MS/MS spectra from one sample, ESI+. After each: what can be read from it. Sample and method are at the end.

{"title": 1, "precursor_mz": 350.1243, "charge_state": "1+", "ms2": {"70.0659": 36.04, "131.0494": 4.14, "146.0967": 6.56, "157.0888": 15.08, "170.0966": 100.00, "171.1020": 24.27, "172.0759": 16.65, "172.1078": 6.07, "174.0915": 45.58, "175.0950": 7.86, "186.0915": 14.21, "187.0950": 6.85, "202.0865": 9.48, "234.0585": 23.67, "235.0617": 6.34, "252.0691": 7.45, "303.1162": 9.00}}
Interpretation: Tentative composition C17H21N2O4S+. What was isolated is the M+1 isotope of that ion. RT = 16.9 min

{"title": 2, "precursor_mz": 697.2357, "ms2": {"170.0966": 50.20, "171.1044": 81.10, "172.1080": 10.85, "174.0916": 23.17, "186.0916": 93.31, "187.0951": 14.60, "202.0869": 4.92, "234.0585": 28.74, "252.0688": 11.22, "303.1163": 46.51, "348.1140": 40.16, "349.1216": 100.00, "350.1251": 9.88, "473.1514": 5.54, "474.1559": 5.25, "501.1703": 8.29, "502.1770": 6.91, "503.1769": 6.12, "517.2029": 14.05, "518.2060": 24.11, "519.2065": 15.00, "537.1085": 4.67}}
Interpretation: Ion C34H41N4O8S2+, likely [2M+H]+ of C17H20N2O4S; structure open. This ion alone may not settle the call. RT = 17.1 min.
Assigned peaks: 174.0916 C11H12NO+; 186.0916 C12H12NO+; 202.0869 C12H12NO2+; 234.0585 C12H12NO2S+; 303.1163 C8H23N4O4S2+; 348.1140 C23H14N3O+; 349.1216 C9H25N4O6S2+; 473.1514 C22H25N4O6S+; 474.1559 C27H24NO7+; 502.1770 C31H24N3O4+; 517.2029 C26H33N2O7S+; 518.2060 C27H36NO5S2+

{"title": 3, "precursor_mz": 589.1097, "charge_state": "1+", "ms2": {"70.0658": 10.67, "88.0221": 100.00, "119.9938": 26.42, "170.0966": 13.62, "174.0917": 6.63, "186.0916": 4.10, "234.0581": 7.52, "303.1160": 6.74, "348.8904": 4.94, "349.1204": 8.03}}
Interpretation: Fragments with one fitting formula: 174.0917 C11H12NO+, 70.0658 C4H8N+. RT = 17.3 min

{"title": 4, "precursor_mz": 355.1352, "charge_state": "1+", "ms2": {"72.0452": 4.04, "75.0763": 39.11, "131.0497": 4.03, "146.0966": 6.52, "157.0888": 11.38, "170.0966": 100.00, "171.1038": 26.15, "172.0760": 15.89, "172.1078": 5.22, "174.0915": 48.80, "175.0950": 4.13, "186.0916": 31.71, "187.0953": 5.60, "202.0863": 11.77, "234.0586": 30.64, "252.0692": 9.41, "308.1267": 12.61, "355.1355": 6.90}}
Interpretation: Fragments with one fitting formula: 146.0966 C10H12N+. RT = 17.6 min

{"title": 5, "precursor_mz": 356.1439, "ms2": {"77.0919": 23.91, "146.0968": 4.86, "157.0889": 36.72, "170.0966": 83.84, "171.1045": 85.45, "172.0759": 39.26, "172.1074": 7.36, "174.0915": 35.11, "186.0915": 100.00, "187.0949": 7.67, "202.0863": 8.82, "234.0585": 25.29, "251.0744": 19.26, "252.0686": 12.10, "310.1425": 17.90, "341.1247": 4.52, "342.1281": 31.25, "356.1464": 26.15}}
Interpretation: Probably not a sample metabolite as such: calcium adduct ion, CaC15H28N2O3S+. RT = 17.8 min

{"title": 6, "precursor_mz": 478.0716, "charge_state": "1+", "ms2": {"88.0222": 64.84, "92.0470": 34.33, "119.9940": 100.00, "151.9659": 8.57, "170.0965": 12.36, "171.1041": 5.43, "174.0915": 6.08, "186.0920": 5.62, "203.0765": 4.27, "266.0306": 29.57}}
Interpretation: Unknown. RT = 19.5 min

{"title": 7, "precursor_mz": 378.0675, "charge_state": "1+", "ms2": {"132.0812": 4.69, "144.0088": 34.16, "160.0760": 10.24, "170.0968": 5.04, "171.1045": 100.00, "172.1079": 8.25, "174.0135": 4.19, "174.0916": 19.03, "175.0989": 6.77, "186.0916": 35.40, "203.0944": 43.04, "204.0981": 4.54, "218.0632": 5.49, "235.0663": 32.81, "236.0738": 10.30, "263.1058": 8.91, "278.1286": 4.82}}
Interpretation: Tentative composition C17H17ClN3O3S+. RT = 19.5 min.
Assigned peaks: 132.0812 C9H10N+; 160.0760 C10H10NO+; 174.0916 C11H12NO+; 186.0916 C12H12NO+; 203.0944 C12H13NO2+•; 235.0663 C12H13NO2S+•

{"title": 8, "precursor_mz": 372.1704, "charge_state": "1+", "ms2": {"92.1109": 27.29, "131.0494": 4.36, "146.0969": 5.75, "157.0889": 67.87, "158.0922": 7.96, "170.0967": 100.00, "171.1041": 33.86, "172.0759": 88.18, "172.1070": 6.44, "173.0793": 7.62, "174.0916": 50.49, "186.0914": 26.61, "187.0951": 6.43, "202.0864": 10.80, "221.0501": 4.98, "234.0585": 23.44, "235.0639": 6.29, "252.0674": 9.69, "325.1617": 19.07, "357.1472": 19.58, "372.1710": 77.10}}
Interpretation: Probably not a sample metabolite as such: calcium adduct ion, CaC13H33N2O5Cl+. RT = 21.5 min

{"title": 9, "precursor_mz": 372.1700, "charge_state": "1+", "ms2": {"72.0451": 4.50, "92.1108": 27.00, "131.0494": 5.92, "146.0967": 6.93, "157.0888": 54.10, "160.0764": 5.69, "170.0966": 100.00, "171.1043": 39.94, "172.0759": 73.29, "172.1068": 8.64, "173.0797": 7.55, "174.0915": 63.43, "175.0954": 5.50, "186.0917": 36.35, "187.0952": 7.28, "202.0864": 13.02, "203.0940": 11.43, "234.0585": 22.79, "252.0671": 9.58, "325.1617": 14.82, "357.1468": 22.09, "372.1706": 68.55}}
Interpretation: Probably not a sample metabolite as such: calcium adduct ion, CaC13H33N2O5Cl+. RT = 23.2 min

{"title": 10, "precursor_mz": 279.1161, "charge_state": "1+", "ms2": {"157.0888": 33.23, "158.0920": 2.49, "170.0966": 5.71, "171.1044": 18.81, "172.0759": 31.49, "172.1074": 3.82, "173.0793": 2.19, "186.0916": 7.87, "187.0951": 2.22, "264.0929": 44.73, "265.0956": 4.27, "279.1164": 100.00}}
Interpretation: Tentatively 5-(dimethylamino)-N,N-dimethylnaphthalene-1-sulfonamide, CN(C)c1cccc2c(S(=O)(=O)N(C)C)cccc12 or a related isomer (C14H18N2O2S, [M+H]+). Class: Naphthalenes. RT = 24.1 min.
Chance of each structure for C14H18N2O2S [M+H]+: 5-(dimethylamino)-N,N-dimethylnaphthalene-1-sulfonamide, CN(C)c1cccc2c(S(=O)(=O)N(C)C)cccc12, p=0.18; 5-(dimethylamino)-N-ethylnaphthalene-1-sulfonamide, CCNS(=O)(=O)c1cccc2c(N(C)C)cccc12, p=0.18; not listed, p=0.64
Assigned peaks: 157.0888 C11H11N+•; 172.0759 C11H10NO+; 186.0916 C12H12NO+ (C2H7NOS lost); 264.0929 C13H16N2O2S+•; 279.1164 C14H19N2O2S+ precursor

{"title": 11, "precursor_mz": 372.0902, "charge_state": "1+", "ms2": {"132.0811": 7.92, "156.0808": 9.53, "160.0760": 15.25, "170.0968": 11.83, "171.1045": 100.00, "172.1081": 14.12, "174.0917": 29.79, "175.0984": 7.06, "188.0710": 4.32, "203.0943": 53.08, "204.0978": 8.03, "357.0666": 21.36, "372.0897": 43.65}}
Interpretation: Tentative composition C15H22N3O2S3+. RT = 25.2 min.
Assigned peaks: 132.0811 C9H10N+; 156.0808 C11H10N+; 160.0760 C10H10NO+; 174.0917 C11H12NO+; 188.0710 C11H10NO2+; 203.0943 C12H13NO2+•; 372.0897 C15H22N3O2S3+ precursor

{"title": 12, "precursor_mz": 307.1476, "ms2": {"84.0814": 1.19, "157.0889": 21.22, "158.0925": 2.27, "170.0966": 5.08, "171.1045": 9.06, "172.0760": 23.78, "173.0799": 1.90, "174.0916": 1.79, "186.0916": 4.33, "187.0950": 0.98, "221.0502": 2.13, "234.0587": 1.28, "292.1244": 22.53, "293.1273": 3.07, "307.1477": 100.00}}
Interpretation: Ion C16H23N2O2S+, likely [M+H]+ of C16H22N2O2S; structure open. Class: Naphthalenes. RT = 25.4 min.
Assigned peaks: 84.0814 C5H10N+; 157.0889 C11H11N+•; 172.0760 C11H10NO+; 174.0916 C11H12NO+; 186.0916 C12H12NO+; 234.0587 C12H12NO2S+ (C4H11N lost); 292.1244 C15H20N2O2S+•; 307.1477 C16H23N2O2S+ precursor

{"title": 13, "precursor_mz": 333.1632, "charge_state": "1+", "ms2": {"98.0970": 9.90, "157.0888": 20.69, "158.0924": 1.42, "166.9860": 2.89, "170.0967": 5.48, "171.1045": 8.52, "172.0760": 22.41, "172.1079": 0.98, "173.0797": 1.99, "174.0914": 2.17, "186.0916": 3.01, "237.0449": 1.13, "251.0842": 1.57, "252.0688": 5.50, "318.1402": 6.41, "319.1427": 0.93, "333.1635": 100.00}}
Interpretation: Tentatively N-cyclohexyl-5-(dimethylamino)naphthalene-1-sulfonamide, CN(C)c1cccc2c(S(=O)(=O)NC3CCCCC3)cccc12 or a related isomer (C18H24N2O2S, [M+H]+). Class: Naphthalenes. RT = 27.7 min.
Chance of each structure for C18H24N2O2S [M+H]+: N-cyclohexyl-5-(dimethylamino)naphthalene-1-sulfonamide, CN(C)c1cccc2c(S(=O)(=O)NC3CCCCC3)cccc12, p=0.41; not listed, p=0.59
Assigned peaks: 98.0970 C6H12N+; 157.0888 C11H11N+•; 172.0760 C11H10NO+; 174.0914 C11H12NO+; 186.0916 C12H12NO+; 318.1402 C17H22N2O2S+•; 333.1635 C18H25N2O2S+ precursor

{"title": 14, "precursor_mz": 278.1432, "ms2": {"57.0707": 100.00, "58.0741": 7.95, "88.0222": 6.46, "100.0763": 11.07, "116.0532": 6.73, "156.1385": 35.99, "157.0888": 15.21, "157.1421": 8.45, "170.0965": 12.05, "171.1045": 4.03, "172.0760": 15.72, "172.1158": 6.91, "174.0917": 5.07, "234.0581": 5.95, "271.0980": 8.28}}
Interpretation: Fragments with one fitting formula: 156.1385 C9H18NO+, 100.0763 C5H10NO+. RT = 27.9 min

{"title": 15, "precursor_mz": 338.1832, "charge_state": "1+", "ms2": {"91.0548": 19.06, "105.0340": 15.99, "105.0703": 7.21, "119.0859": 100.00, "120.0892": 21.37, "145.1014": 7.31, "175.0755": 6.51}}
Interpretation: Ion C22H25O3+, likely [M+H]+ of C22H24O3; structure open. What was isolated is the M+1 isotope of that ion. RT = 28.1 min

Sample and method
Source given for the study: environmental samples
Sample metadata: method: amino acid targeted analysis; material: fracking fluid
Dataset: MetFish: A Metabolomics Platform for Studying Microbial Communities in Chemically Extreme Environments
